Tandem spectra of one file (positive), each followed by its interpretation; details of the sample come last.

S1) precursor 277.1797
277.1794(1.00) <C17H25O3+ (precursor)>, 231.1745(0.55) <C16H23O+ (loss of CH2O2)>, 123.0804(0.42) <C8H11O+>, 121.1012(0.27) <C9H13+>, 213.1639(0.25) <C16H21+ (loss of CH2O2 + H2O)>, 109.0649(0.22) <C7H9O+>, 232.1778(0.12), 97.0648(0.11) <C6H9O+>, 139.1118(0.10) <C9H15O+>, 173.1325(0.08) <C13H17+>
-> [M+H]+ of C17H24O3; best candidate, uncertain: 13-Keto-8(14)-Podocarpen-18-oic acid, CC1(C(=O)O)CCCC2(C)C3CCC(=O)C=C3CCC12. Confidence 0.61. Observed at 3.2 min.
Possible structures for C17H24O3 [M+H]+ (probability): 13-Keto-8(14)-Podocarpen-18-oic acid, CC1(C(=O)O)CCCC2(C)C3CCC(=O)C=C3CCC12: 61%; CC1(C(=O)O)CCC2C(CCC3=CC(=O)CCC32C)C1: 4%; CC(C)=C1CC(C)(C(=O)O)C23CCCC12CC(=O)CC3: 3%; other: 32%

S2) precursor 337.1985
337.1981(1.00) <C17H30NaO5+ (precursor)>, 126.0914(0.15), 83.0857(0.13) <C6H11+>, 320.1489(0.13), 319.1916(0.12), 278.1384(0.11), 55.0548(0.09) <C4H7+>, 318.1710(0.08), 325.1493(0.08), 95.0858(0.08) <C7H11+>
-> Ion formula probably C17H30NaO5+. A better scan would help confirm this. Confidence 0.66. Observed at 3.2 min.

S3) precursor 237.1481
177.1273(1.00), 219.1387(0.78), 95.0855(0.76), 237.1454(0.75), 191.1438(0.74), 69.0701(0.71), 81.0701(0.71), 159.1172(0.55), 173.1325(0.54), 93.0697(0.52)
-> Losses from the precursor: H2O to 219.1387, CH2O2 to 191.1438, C2H4O2 to 177.1273, CH2O2 + H2O to 173.1325. Fragments with one fitting formula: 173.1325 C13H17+, 159.1172 C12H15+, 95.0855 C7H11+, 93.0697 C7H9+, 81.0701 C6H9+, 69.0701 C5H9+. Observed at 3.3 min.

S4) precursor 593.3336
344.1730(1.00) <C19H24N2O4+•>, 343.1656(0.38) <C19H23N2O4+>, 345.1767(0.19), 593.3335(0.19) <C33H45N4O6+ (precursor)>, 469.2558(0.08) <C28H37O6+>, 468.2492(0.07) <C26H34N3O5+>, 285.1591(0.07) <C17H21N2O2+>, 271.1436(0.04) <C16H19N2O2+>, 325.1546(0.02), 470.2608(0.02)
-> Likely formula C33H44N4O6 ([M+H]+, ion C33H45N4O6+). Class: Tetrapyrroles and derivatives. Confidence 0.74. Observed at 3.2 min.
Possible structures for C33H44N4O6 [M+H]+ (probability): CCC1=C(C)C(Cc2[nH]c(C=C3N=C(CC4NC(=O)C(C)C4CC)C(C)=C3CCC(=O)O)c(CCC(=O)O)c2C)NC1=O (in silico): 16%; other: 84%

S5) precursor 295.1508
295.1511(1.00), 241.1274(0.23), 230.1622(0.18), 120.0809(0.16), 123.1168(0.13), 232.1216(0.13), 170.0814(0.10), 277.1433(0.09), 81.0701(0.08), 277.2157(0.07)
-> Candidate ion formulas, none certain: C11H23N2O7+, score 0.65. Top candidate: [M+H]+ of C11H22N2O7. Under C11H23N2O7+: assigned ions: 241.1274 C9H21O7+, 170.0814 C8H12NO3+, 123.1168 C9H15+, 120.0809 C8H10N+, 81.0701 C6H9+. Observed at 3.2 min.

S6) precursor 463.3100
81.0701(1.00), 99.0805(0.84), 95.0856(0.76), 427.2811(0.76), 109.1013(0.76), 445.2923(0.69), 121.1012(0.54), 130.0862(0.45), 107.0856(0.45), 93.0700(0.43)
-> Fragments with one fitting formula: 121.1012 C9H13+, 109.1013 C8H13+, 107.0856 C8H11+, 95.0856 C7H11+, 93.0700 C7H9+, 81.0701 C6H9+. Observed at 3.2 min.

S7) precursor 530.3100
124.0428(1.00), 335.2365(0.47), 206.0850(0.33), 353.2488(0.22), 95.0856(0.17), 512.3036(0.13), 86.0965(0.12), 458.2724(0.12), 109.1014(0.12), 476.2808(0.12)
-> Fragments with one fitting formula: 109.1014 C8H13+, 95.0856 C7H11+, 86.0965 C5H12N+. Observed at 3.2 min.

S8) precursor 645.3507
377.1712(1.00) <C19H25N2O6+>, 502.2550(0.55) <C26H36N3O7+>, 466.2346(0.19) <C26H32N3O5+>, 378.1742(0.19), 503.2585(0.14), 359.1595(0.14) <C19H23N2O5+>, 180.1019(0.11) <C10H14NO2+>, 484.2442(0.11) <C26H34N3O6+>, 126.0914(0.09) <C7H12NO+>, 196.0968(0.08) <C10H14NO3+>
-> Likely formula C33H48N4O9 ([M+H]+, ion C33H49N4O9+). Confidence 0.76. Observed at 3.2 min.

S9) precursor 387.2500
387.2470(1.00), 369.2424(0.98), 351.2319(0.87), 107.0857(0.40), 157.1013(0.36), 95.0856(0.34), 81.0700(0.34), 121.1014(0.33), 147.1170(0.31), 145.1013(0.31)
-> Fragments with one fitting formula: 157.1013 C12H13+, 147.1170 C11H15+, 145.1013 C11H13+, 121.1014 C9H13+, 107.0857 C8H11+, 95.0856 C7H11+, 81.0700 C6H9+. Candidate ion formulas, none certain: C22H36NaO4+, score 0.16. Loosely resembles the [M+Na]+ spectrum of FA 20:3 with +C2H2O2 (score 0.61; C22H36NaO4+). Observed at 3.3 min.

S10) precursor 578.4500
578.4528(1.00) <C33H60N3O5+ (precursor)>, 100.0758(0.58) <C5H10NO+>, 448.3445(0.14) <C27H46NO4+>, 180.1023(0.09) <C10H14NO2+>, 86.0965(0.09) <C5H12N+>, 72.0811(0.09) <C4H10N+>, 70.0655(0.08) <C4H8N+>, 447.3307(0.07), 190.9540(0.03), 112.0756(0.03) <C6H10NO+>
-> Ion formula probably C33H60N3O5+. A better scan would help confirm this. Confidence 0.73. Observed at 3.2 min.
Possible structures for C33H59N3O5 [M+H]+ (probability): CC(=O)NCCCCNCCCNC(=O)CCC(C)C1CCC2C3C(O)C(O)C4CC(O)CCC4(C)C3CCC12C: 25%; N-acetyl-spermidine-CA, CC(=O)NCCCCNCCCNC(=O)CCC(C)C1CCC2C3C(O)CC4CC(O)CCC4(C)C3CC(O)C12C: 3%; other: 72%

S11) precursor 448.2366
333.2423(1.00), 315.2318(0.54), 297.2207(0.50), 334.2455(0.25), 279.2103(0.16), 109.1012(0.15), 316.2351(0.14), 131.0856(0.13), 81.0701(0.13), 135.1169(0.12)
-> Likely formula C21H34O7S ([M+NH4]+, ion C21H38NO7S+). Much of the strong signal is not assigned to this ion. Observed at 3.2 min.

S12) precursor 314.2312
215.1797(1.00) <C16H23+ (loss of CH9NO4)>, 261.1849(1.00) <C17H25O2+ (loss of 2 H2O + NH3)>, 241.1274(0.81), 279.1947(0.59) <C17H27O3+ (loss of H2O + NH3)>, 223.1169(0.50), 232.1221(0.48), 269.1900(0.44), 159.1170(0.31) <C12H15+>, 81.0701(0.29) <C6H9+>, 233.1902(0.27) <C16H25O+ (loss of CH7NO3)>
-> Likely formula C17H28O4 ([M+NH4]+, ion C17H32NO4+). Confidence 0.83. Observed at 3.2 min.

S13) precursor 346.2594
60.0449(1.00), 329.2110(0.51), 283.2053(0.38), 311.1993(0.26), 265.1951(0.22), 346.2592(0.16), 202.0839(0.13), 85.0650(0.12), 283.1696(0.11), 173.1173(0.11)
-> Ion formula probably C18H36NO5+. A better scan would help confirm this. Observed at 3.2 min.

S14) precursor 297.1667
297.1667(1.00) <C14H26NaO5+ (precursor)>, 123.1169(0.30) <C9H15+>, 279.1570(0.12) <C14H24NaO4+ (loss of H2O)>, 233.1537(0.12), 109.1013(0.06) <C8H13+>, 170.0814(0.06), 251.1625(0.06) <C13H24NaO3+ (loss of CH2O2)>, 81.0701(0.06) <C6H9+>, 215.1437(0.04), 124.1203(0.04)
-> Ion formula probably C14H26NaO5+. A better scan would help confirm this. Confidence 0.76. Observed at 3.2 min.

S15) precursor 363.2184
275.2002(1.00) <C18H27O2+ (loss of C3H4O3)>, 95.0856(0.89) <C7H11+>, 345.2063(0.79) <C21H29O4+ (loss of H2O)>, 57.0704(0.70) <C4H9+>, 81.0701(0.68) <C6H9+>, 363.2178(0.63) <C21H31O5+ (precursor)>, 107.0855(0.62) <C8H11+>, 299.2003(0.59) <C20H27O2+ (loss of CH2O2 + H2O)>, 93.0699(0.57) <C7H9+>, 149.0235(0.54) <C8H5O3+>
-> Ion formula probably C21H31O5+. Confidence 0.79. Observed at 3.3 min.

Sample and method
Organism: Rattus norvegicus
Mass spectrometer: Q Exactive
Material: feces
Title: ONR RatStudy
